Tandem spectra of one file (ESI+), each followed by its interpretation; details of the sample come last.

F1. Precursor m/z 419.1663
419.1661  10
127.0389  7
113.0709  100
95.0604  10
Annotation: Losses from the precursor: C12H20O10 to 95.0604. By mass alone: 127.0389 C6H7O3+, 113.0709 C5H9N2O+, 95.0604 C5H7N2+. Formula candidates: C17H27N2O10+ 0.34. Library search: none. Eluted at 0.4 min.

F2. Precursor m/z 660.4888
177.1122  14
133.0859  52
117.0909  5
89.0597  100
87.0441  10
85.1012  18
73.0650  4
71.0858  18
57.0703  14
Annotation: Tentatively CCCCCCCCCCOCCOCCOCCOCCOCCOCCOCCOCCOCCOCCOCCO or a related isomer (C32H66O12, [M+NH4]+). Class: Organooxygen compounds. Confidence 0.61. Eluted at 5.3 min.
Fragment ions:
57.0703 = C4H9+
71.0858 = C5H11+
73.0650 = C4H9O+
85.1012 = C6H13+
87.0441 = C4H7O2+
89.0597 = C4H9O2+
117.0909 = C6H13O2+
133.0859 = C6H13O3+
177.1122 = C8H17O4+
Possible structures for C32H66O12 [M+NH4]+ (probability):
CCCCCCCCCCOCCOCCOCCOCCOCCOCCOCCOCCOCCOCCOCCO, p=61%
other, p=39%

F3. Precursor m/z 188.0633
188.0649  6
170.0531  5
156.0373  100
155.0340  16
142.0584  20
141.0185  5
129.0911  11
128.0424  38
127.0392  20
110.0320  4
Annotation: Composition C8H11O5+; not identified further. The selected precursor is its M+1 isotope peak. Eluted at 1.6 min.

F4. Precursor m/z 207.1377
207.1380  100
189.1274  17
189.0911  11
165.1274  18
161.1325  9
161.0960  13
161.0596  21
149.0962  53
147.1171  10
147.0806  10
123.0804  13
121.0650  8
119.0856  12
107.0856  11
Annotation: C13H19O2+; most likely C13H18O2 as [M+H]+. No structure assigned. Confidence 0.78. Eluted at 2.4 min.
Fragment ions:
107.0856 = C8H11+
119.0856 = C9H11+
121.0650 = C8H9O+
123.0804 = C8H11O+
147.0806 = C10H11O+
147.1171 = C11H15+
149.0962 = C10H13O+
161.0960 = C11H13O+
161.1325 = C12H17+
165.1274 = C11H17O+
189.1274 = C13H17O+
207.1380 = C13H19O2+ precursor
Possible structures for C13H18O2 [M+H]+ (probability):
4-Oxo-b-ionone, CC(=O)C=CC1=C(C)C(=O)CCC1(C)C, p=7%
CC1=CCC2(O1)C(C)=CC(=O)CC2(C)C, p=6%
3,5,5-trimethyl-4-[(E)-3-oxobut-1-enyl]cyclohex-3-en-1-one, CC(=O)C=CC1=C(C)CC(=O)CC1(C)C, p=5%
other, p=82%

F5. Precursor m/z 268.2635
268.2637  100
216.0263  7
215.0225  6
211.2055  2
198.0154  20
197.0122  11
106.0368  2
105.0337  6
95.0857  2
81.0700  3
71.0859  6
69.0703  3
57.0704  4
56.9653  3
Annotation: By mass alone: 95.0857 C7H11+, 81.0700 C6H9+, 71.0859 C5H11+, 69.0703 C5H9+, 57.0704 C4H9+. No formula scored well. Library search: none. Eluted at 4.8 min.

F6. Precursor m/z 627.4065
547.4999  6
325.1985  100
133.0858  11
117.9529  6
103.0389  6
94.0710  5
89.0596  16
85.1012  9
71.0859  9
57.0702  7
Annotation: Tentative composition C32H60NaO10+. Confidence 0.62. Eluted at 5.9 min.
Fragment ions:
57.0702 = C4H9+
71.0859 = C5H11+
85.1012 = C6H13+
89.0596 = C4H9O2+
103.0389 = C4H7O3+
133.0858 = C6H13O3+
325.1985 = C16H30NaO5+

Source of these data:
Organism or sample type: Homo sapiens
MS platform: Q Exactive
Sample metadata: method: C18 reverse phase, positive ESI, Q Exactive; treatment: bacteriophage therapy with antibiotics; clinical group: Staphylococcus aureus device infection; extract: ethanol-water (1:1); material: nasal cavity swab
Title: Bacteriophage
